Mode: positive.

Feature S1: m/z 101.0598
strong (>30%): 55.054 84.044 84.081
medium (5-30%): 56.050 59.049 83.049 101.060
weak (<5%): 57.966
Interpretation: Neutral losses: CH2O2 to 55.054. By mass alone: 83.049 C5H7O+, 56.050 C3H6N+, 55.054 C4H7+. tR 15 s.

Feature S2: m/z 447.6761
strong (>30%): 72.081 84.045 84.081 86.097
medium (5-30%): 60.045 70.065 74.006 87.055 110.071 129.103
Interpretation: By mass alone: 86.097 C5H12N+, 84.081 C5H10N+, 84.045 C4H6NO+. Often a marker: 86.097 (leucine or isoleucine immonium), 84.081 (lysine or pipecolate immonium), 84.045 (glutamate or glutamine fragment); isomers are possible. tR 50 s.

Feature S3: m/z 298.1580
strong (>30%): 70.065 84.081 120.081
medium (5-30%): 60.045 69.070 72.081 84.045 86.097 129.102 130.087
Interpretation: By mass alone: 120.081 C8H10N+, 84.081 C5H10N+, 70.065 C4H8N+. Often a marker: 120.081 (phenylalanine immonium), 84.081 (lysine or pipecolate immonium), 70.065 (proline immonium); isomers are possible. Candidate ion formulas, none certain: C14H24N3O2S+ (score 0.26, explains 93%). tR 80 s.

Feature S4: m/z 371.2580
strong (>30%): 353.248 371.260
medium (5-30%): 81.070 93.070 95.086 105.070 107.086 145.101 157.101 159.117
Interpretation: Neutral losses: H2O to 353.248. By mass alone: 145.101 C11H13+, 107.086 C8H11+, 81.070 C6H9+. tR 158 s.

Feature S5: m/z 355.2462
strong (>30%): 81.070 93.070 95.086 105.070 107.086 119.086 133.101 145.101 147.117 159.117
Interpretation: By mass alone: 159.117 C12H15+, 105.070 C8H9+, 81.070 C6H9+. tR 160 s.

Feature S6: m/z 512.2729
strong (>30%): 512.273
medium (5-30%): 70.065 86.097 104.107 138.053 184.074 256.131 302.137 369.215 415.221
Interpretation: By mass alone: 104.107 C5H14NO+, 86.097 C5H12N+, 70.065 C4H8N+. Often a marker: 104.107 (choline), 70.065 (proline immonium); isomers are possible. Candidate ion formulas, none certain: C26H39N3NaO6+ (score 0.09, explains 100%). tR 164 s.

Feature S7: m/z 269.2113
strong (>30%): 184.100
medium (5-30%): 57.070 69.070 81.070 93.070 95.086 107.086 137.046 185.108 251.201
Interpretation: Neutral losses: H2O to 251.201. By mass alone: 95.086 C7H11+, 81.070 C6H9+, 57.070 C4H9+. tR 230 s.

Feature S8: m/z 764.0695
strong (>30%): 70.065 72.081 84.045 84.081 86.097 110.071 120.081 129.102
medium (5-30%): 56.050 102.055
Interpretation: By mass alone: 86.097 C5H12N+, 84.081 C5H10N+, 70.065 C4H8N+. Often a marker: 84.081 (lysine or pipecolate immonium), 70.065 (proline immonium); isomers are possible. tR 362 s.

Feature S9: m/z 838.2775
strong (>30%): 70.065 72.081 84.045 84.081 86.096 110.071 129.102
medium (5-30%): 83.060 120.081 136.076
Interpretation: By mass alone: 86.096 C5H12N+, 84.081 C5H10N+, 70.065 C4H8N+. Often a marker: 86.096 (leucine or isoleucine immonium), 84.081 (lysine or pipecolate immonium), 70.065 (proline immonium); isomers are possible. tR 373 s.

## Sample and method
Sample origin: Mus musculus
Mass spectrometer: Q Exactive
Time: 12 days post infection
Material: cecum tissue
Health: Chagas disease
Treatment: Trypanosoma cruzi infection
Method: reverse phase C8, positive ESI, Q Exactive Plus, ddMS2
Study: Mice GIMap Large-Intestine Positive
